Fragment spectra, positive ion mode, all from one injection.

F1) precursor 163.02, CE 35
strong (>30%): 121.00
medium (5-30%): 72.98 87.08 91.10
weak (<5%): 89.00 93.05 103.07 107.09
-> Reads as inorganic or metal-containing ion. A better scan would help confirm this. (p = 0.78). RT 30.0 min.

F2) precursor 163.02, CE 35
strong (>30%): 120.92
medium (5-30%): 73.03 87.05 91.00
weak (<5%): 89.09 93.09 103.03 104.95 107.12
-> Reads as inorganic or metal-containing ion. A better scan would help confirm this. (p = 0.76). RT 29.7 min.

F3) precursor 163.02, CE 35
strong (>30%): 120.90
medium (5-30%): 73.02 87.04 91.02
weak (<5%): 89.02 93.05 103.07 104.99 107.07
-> Reads as inorganic or metal-containing ion. A better scan would help confirm this. (p = 0.78). RT 29.9 min.

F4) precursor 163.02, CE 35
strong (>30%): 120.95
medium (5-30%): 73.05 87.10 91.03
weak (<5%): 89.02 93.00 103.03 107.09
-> Reads as inorganic or metal-containing ion. A better scan would help confirm this. (p = 0.78). RT 29.9 min.

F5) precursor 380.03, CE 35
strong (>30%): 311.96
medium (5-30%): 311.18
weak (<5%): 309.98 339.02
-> Reads as inorganic or metal-containing ion. (p = 0.80). RT 28.8 min.

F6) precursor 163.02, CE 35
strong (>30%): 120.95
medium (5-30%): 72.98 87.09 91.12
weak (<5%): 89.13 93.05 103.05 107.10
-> Reads as inorganic or metal-containing ion. (p = 0.80). RT 30.0 min.

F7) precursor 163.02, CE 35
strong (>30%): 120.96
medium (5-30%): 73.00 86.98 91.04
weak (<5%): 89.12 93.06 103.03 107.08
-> Reads as inorganic or metal-containing ion. A better scan would help confirm this. (p = 0.78). RT 29.7 min.

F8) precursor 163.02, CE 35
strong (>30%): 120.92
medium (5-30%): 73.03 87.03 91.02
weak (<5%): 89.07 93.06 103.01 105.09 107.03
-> Reads as inorganic or metal-containing ion. A better scan would help confirm this. (p = 0.78). RT 29.7 min.

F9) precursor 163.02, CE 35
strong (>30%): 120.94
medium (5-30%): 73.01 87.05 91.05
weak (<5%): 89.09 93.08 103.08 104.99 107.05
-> Reads as inorganic or metal-containing ion. A better scan would help confirm this. (p = 0.78). RT 29.8 min.

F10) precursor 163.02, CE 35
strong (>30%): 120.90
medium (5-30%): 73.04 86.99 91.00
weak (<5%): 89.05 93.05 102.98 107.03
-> Reads as inorganic or metal-containing ion. A better scan would help confirm this. (p = 0.78). RT 29.7 min.

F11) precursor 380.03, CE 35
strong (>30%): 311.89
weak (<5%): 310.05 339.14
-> Reads as inorganic or metal-containing ion. A better scan would help confirm this. (p = 0.78). RT 28.9 min.

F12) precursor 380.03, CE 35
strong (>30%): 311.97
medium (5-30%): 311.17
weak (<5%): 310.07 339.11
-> Reads as inorganic or metal-containing ion. (p = 0.65). RT 28.8 min.

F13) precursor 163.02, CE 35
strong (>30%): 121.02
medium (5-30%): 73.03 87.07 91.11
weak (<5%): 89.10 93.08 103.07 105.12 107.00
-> Reads as inorganic or metal-containing ion. A better scan would help confirm this. (p = 0.78). RT 29.9 min.

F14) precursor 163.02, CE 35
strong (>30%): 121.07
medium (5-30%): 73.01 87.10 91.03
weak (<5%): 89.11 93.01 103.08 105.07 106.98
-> Reads as inorganic or metal-containing ion. A better scan would help confirm this. (p = 0.78). RT 29.8 min.

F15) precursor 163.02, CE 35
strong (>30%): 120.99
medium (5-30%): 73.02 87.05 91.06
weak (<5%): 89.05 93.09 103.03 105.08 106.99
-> Reads as inorganic or metal-containing ion. A better scan would help confirm this. (p = 0.78). RT 30.0 min.

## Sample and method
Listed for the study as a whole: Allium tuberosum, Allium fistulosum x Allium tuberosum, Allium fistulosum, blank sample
MS platform: LTQ-FT (Thermo Fisher Scientific)
Run details: cultivar: Kinumidori; tissue: leaf; organism: Allium tuberosum
Project: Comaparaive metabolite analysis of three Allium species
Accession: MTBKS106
